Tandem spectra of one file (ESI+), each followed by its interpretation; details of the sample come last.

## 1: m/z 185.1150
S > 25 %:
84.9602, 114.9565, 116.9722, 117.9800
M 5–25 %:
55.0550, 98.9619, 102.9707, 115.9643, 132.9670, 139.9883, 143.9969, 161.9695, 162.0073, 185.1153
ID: Likely inorganic or metal-containing ion. Observed at 3.6 min.

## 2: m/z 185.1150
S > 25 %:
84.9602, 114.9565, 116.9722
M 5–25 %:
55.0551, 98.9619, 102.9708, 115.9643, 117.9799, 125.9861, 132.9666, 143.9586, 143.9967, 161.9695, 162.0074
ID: Likely inorganic or metal-containing ion. Observed at 3.5 min.

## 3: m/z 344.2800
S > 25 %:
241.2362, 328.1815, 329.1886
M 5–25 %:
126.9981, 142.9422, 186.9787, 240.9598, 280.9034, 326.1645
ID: The ion is C19H38NO4+. This scan alone may not settle the call. Observed at 5.5 min.

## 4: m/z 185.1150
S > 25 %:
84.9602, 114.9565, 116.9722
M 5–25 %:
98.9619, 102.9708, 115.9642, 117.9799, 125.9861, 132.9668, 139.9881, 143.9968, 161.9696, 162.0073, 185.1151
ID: Likely inorganic or metal-containing ion. Observed at 3.6 min.

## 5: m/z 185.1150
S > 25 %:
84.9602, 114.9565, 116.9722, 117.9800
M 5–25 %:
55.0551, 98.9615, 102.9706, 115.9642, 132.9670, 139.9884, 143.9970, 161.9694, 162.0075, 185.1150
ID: Likely inorganic or metal-containing ion. Observed at 3.7 min.

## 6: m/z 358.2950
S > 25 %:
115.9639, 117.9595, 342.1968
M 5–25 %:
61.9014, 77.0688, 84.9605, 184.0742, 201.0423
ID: The ion is C20H40NO4+. This scan alone may not settle the call. Observed at 5.9 min.

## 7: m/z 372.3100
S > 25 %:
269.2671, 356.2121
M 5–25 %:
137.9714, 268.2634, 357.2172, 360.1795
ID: Best ion formula, uncertain: C21H42NO4+. This scan alone may not settle the call. Observed at 6.0 min.

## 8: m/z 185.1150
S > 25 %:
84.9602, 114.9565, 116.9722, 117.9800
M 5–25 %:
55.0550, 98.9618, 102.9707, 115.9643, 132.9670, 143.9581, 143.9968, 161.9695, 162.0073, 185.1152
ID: Likely inorganic or metal-containing ion. Observed at 3.6 min.

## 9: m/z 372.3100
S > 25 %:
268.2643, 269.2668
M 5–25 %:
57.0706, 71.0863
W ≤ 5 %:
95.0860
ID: Best ion formula, uncertain: C21H42NO4+. This scan alone may not settle the call. Observed at 5.9 min.

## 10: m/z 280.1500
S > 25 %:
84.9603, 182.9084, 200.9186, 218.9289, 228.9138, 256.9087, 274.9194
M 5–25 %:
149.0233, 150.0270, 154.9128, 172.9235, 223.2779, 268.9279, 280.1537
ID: Likely inorganic or metal-containing ion. Observed at 2.9 min.

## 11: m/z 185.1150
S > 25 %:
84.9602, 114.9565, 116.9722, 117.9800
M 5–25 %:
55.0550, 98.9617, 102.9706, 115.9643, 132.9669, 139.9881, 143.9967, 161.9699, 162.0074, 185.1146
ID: Likely inorganic or metal-containing ion. Observed at 3.7 min.

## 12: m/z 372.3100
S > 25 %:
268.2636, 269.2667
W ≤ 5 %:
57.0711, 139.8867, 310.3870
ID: Best ion formula, uncertain: C21H42NO4+. This scan alone may not settle the call. Observed at 5.9 min.

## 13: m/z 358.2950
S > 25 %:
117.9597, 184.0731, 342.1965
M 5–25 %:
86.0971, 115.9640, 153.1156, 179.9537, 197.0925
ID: The ion is C20H40NO4+. This scan alone may not settle the call. Observed at 6.0 min.

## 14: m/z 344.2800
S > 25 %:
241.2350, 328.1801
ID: The ion is C19H38NO4+. This scan alone may not settle the call. Observed at 5.5 min.

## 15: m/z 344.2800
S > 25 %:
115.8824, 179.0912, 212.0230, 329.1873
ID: The ion is C19H38NO4+. This scan alone may not settle the call. Observed at 5.6 min.

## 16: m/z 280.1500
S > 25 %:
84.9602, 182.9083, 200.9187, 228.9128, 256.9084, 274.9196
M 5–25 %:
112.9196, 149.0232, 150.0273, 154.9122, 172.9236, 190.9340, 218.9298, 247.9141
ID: Likely inorganic or metal-containing ion. Observed at 2.8 min.

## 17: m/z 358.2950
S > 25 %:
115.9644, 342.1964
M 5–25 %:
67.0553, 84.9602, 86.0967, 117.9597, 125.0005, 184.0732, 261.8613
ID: The ion is C20H40NO4+. This scan alone may not settle the call. Observed at 5.9 min.

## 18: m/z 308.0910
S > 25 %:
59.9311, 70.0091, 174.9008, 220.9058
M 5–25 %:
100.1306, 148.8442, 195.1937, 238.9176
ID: Best ion formula, uncertain: C16H15NNaO4+. Another ion of the same compound would help confirm this. Some main peaks are unassigned, so the spectrum may be mixed. Observed at 5.9 min.

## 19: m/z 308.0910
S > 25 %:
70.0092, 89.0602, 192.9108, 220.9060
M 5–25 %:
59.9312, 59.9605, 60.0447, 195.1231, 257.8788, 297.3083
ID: The ion is C16H15NNaO4+. Another ion of the same compound would help confirm this. Some main peaks are unassigned, so the spectrum may be mixed. Observed at 6.0 min.

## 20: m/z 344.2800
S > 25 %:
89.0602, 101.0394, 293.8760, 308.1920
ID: Best ion formula, uncertain: C19H38NO4+. Observed at 5.6 min.
Annotated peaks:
101.0394 = C8H5+

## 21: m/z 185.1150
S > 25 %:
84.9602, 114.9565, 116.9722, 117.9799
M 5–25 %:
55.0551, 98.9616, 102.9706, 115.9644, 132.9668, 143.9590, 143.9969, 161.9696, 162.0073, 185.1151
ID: Likely inorganic or metal-containing ion. Observed at 3.5 min.

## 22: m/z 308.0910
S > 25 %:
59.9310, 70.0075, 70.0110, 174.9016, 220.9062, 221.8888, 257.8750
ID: Best ion formula, uncertain: C16H15NNaO4+. Another ion of the same compound would help confirm this. Some main peaks are unassigned, so the spectrum may be mixed. Observed at 5.8 min.

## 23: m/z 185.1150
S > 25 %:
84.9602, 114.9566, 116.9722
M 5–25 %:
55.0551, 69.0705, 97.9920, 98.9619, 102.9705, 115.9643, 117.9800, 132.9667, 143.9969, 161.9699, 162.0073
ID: Likely inorganic or metal-containing ion. Observed at 3.5 min.

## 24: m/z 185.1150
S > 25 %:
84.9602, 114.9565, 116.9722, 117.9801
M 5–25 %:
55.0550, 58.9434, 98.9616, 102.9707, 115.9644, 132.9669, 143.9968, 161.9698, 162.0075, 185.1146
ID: Likely inorganic or metal-containing ion. Observed at 3.7 min.

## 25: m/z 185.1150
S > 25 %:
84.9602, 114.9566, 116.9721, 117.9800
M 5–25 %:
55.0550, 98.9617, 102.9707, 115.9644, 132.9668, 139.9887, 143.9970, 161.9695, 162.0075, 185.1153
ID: Likely inorganic or metal-containing ion. Observed at 3.6 min.

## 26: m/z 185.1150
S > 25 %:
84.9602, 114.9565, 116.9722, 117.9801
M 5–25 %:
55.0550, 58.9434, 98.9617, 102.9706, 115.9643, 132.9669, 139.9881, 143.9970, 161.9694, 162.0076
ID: Likely inorganic or metal-containing ion. Observed at 3.7 min.

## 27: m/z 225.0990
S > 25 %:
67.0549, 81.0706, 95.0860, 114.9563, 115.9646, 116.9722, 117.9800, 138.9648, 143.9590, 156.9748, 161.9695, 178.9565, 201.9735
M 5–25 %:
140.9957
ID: Likely inorganic or metal-containing ion. This scan alone may not settle the call. Observed at 6.1 min.

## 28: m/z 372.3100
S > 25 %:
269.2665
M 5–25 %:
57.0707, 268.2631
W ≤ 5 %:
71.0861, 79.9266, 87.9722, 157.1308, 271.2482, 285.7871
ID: Best ion formula, uncertain: C21H42NO4+. This scan alone may not settle the call. Observed at 5.9 min.

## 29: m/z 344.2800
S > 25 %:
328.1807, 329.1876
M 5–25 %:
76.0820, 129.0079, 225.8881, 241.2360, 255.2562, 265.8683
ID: The ion is C19H38NO4+. This scan alone may not settle the call. Observed at 5.6 min.

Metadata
Instrument: Q Exactive
Preparation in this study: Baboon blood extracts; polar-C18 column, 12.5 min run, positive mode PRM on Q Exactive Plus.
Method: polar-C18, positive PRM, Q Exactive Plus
Run type: pooled QC
Project: Massive UTEP BB Pos PRM 04192019
